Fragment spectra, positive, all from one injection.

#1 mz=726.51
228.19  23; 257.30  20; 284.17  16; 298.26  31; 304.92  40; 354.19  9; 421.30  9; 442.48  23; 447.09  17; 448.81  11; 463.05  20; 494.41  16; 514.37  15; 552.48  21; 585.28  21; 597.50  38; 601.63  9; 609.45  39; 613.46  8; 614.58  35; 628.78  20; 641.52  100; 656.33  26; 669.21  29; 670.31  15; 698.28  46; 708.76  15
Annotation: Tentative composition C40H73NO8P+. Another ion of the same compound would help confirm this. Retention time: 47.2 min. Energy setting: 35.

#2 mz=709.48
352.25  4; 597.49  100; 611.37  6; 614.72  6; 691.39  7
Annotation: Tentative composition C40H70O8P+. A better scan would help confirm this. Retention time: 47.2 min. Energy setting: 35.

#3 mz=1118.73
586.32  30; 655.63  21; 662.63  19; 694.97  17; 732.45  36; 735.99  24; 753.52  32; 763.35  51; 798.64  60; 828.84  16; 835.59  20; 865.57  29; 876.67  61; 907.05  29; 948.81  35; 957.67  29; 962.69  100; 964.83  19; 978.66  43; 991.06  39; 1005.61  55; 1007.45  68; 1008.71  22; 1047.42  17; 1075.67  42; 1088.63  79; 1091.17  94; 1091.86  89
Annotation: Tentative composition C60H96N9O11+. Another ion of the same compound would help confirm this. Retention time: 47.2 min. Energy setting: 35.

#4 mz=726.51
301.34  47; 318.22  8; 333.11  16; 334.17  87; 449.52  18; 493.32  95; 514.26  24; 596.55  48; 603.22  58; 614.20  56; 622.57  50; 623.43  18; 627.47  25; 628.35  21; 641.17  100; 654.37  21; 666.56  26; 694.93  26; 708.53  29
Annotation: Tentative composition C40H73NO8P+. Another ion of the same compound would help confirm this. Retention time: 47.2 min. Energy setting: 35.

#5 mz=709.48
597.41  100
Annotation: Tentative composition C40H70O8P+. A better scan would help confirm this. Confidence 0.70. Retention time: 47.3 min. Energy setting: 35.
Chance of each structure for C40H69O8P [M+H]+: 0.11 CCC=CCC=CCC=CCC=CCCCCCCCCC(=O)OC(COC(=O)CCCCCCCC=CCCCC)COP(=O)(O)OC; 0.06 CCC=CCC=CCC=CCCCCCCCCCC(=O)OC(COC(=O)CCCCCCCC=CCC=CCCC)COP(=O)(O)OC; 0.05 CCC=CCC=CCC=CCCCCCC(=O)OC(COC(=O)CCCCCCCCCC=CCC=CCCCCC)COP(=O)(O)OC; 0.05 CCC=CCC=CCC=CCCCCCCCC(=O)OC(COC(=O)CCCCCCCC=CCC=CCCCCC)COP(=O)(O)OC; 0.04 CCC=CCC=CCC=CCC=CCCCCCCC(=O)OC(COC(=O)CCCCCCCC=CCCCCCC)COP(=O)(O)OC; 0.69 something else

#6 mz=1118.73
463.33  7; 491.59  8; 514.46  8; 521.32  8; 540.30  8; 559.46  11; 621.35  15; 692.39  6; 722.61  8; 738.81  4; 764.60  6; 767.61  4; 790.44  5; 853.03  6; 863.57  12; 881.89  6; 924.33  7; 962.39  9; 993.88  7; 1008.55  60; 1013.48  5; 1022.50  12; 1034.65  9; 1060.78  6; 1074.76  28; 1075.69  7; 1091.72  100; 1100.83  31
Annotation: Tentative composition C60H96N9O11+. Another ion of the same compound would help confirm this. Retention time: 47.3 min. Energy setting: 35.

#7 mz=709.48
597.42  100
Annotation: Tentative composition C40H70O8P+. A better scan would help confirm this. Confidence 0.70. Retention time: 47.3 min. Energy setting: 35.
Chance of each structure for C40H69O8P [M+H]+: 0.11 CCC=CCC=CCC=CCC=CCCCCCCCCC(=O)OC(COC(=O)CCCCCCCC=CCCCC)COP(=O)(O)OC; 0.06 CCC=CCC=CCC=CCCCCCCCCCC(=O)OC(COC(=O)CCCCCCCC=CCC=CCCC)COP(=O)(O)OC; 0.05 CCC=CCC=CCC=CCCCCCC(=O)OC(COC(=O)CCCCCCCCCC=CCC=CCCCCC)COP(=O)(O)OC; 0.05 CCC=CCC=CCC=CCCCCCCCC(=O)OC(COC(=O)CCCCCCCC=CCC=CCCCCC)COP(=O)(O)OC; 0.04 CCC=CCC=CCC=CCC=CCCCCCCC(=O)OC(COC(=O)CCCCCCCC=CCCCCCC)COP(=O)(O)OC; 0.69 something else

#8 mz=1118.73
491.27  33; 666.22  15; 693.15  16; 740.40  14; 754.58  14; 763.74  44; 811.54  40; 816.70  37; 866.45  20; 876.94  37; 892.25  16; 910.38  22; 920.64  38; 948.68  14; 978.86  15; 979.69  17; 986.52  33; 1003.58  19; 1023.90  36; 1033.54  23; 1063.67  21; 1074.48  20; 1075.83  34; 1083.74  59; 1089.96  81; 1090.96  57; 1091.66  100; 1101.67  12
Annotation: Tentative composition C60H96N9O11+. Another ion of the same compound would help confirm this. Retention time: 47.3 min. Energy setting: 35.

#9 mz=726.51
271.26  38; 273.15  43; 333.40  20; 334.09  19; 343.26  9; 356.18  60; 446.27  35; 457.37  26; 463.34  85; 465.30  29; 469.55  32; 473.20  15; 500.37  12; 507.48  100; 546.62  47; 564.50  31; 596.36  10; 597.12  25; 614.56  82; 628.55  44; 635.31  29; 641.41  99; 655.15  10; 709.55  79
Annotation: Tentative composition C40H73NO8P+. Another ion of the same compound would help confirm this. Confidence 0.70. Retention time: 47.3 min. Energy setting: 35.

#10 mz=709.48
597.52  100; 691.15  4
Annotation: Tentative composition C40H70O8P+. A better scan would help confirm this. Retention time: 47.3 min. Energy setting: 35.

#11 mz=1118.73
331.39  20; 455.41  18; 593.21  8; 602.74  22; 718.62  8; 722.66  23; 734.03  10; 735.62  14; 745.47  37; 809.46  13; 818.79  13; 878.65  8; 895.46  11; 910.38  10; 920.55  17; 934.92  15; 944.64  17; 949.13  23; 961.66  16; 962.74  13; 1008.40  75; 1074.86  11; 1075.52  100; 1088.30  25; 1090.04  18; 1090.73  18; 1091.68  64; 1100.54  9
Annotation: Tentative composition C60H96N9O11+. Another ion of the same compound would help confirm this. Retention time: 47.3 min. Energy setting: 35.

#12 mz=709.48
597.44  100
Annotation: Tentative composition C40H70O8P+. A better scan would help confirm this. Confidence 0.70. Retention time: 47.4 min. Energy setting: 35.
Chance of each structure for C40H69O8P [M+H]+: 0.11 CCC=CCC=CCC=CCC=CCCCCCCCCC(=O)OC(COC(=O)CCCCCCCC=CCCCC)COP(=O)(O)OC; 0.06 CCC=CCC=CCC=CCCCCCCCCCC(=O)OC(COC(=O)CCCCCCCC=CCC=CCCC)COP(=O)(O)OC; 0.05 CCC=CCC=CCC=CCCCCCC(=O)OC(COC(=O)CCCCCCCCCC=CCC=CCCCCC)COP(=O)(O)OC; 0.05 CCC=CCC=CCC=CCCCCCCCC(=O)OC(COC(=O)CCCCCCCC=CCC=CCCCCC)COP(=O)(O)OC; 0.04 CCC=CCC=CCC=CCC=CCCCCCCC(=O)OC(COC(=O)CCCCCCCC=CCCCCCC)COP(=O)(O)OC; 0.69 something else

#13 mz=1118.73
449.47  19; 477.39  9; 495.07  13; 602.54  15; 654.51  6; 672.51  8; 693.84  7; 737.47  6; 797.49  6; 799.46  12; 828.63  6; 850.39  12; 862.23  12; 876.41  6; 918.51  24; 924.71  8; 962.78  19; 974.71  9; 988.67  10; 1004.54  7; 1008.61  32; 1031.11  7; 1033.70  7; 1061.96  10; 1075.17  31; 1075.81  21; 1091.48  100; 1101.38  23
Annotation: Tentative composition C60H96N9O11+. Another ion of the same compound would help confirm this. Retention time: 47.4 min. Energy setting: 35.

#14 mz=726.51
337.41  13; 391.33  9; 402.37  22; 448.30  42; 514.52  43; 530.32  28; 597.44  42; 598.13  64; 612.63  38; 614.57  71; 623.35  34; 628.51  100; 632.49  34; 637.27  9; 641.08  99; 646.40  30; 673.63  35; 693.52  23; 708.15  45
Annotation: Tentative composition C40H73NO8P+. Another ion of the same compound would help confirm this. Retention time: 47.4 min. Energy setting: 35.

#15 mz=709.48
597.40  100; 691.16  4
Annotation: Tentative composition C40H70O8P+. A better scan would help confirm this. Retention time: 47.4 min. Energy setting: 35.

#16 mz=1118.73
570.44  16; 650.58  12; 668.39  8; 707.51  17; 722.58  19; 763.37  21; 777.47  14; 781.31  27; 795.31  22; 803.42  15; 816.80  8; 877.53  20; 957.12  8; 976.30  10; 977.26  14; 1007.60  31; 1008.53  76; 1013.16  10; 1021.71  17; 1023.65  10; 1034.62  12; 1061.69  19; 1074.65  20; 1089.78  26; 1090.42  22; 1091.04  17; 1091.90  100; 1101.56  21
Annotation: Tentative composition C60H96N9O11+. Another ion of the same compound would help confirm this. Retention time: 47.4 min. Energy setting: 35.

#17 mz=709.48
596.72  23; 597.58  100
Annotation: Tentative composition C40H70O8P+. A better scan would help confirm this. Retention time: 47.4 min. Energy setting: 35.

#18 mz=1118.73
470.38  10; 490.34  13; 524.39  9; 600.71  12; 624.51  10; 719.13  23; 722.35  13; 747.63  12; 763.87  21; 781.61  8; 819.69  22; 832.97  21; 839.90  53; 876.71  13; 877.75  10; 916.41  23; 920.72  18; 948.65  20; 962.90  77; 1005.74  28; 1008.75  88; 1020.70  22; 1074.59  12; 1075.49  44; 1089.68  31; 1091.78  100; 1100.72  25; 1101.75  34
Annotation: Ion formula C60H96N9O11+; adduct and structure open. Another ion of the same compound would help confirm this. Retention time: 47.4 min. Energy setting: 35.

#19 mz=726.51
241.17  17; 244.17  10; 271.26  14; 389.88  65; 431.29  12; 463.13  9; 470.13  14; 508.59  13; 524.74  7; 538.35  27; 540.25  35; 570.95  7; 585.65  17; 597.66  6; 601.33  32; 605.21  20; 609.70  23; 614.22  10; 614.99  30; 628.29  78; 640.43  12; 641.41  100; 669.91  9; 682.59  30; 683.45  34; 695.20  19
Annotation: Tentative composition C40H73NO8P+. Another ion of the same compound would help confirm this. Retention time: 47.4 min. Energy setting: 35.

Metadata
Source given for the study: Brassica oleracea var. capitata
Mass spectrometer: LTQ-FT (Thermo Fisher Scientific)
This injection: organism: Brassica oleracea var. capitata; cultivar: Kinkei201gou; tissue: leaf
Title: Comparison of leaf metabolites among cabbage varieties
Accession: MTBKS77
